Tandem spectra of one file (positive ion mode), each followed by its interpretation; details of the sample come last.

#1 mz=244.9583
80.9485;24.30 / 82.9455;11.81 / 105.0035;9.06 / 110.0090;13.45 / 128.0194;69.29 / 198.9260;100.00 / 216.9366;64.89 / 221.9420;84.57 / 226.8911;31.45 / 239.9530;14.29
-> Likely inorganic or metal-containing ion. Eluted at 61 s.

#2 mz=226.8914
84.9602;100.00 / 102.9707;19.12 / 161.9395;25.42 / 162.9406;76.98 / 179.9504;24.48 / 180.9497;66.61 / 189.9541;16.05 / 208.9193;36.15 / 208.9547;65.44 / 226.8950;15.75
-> Likely inorganic or metal-containing ion. Eluted at 62 s.

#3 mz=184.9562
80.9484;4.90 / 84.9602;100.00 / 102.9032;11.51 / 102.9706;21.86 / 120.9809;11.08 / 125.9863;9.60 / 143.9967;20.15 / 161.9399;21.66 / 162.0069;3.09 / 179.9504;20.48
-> Likely inorganic or metal-containing ion. Eluted at 63 s.

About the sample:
Source given for the study: environmental samples
Instrument: Q Exactive
Preparation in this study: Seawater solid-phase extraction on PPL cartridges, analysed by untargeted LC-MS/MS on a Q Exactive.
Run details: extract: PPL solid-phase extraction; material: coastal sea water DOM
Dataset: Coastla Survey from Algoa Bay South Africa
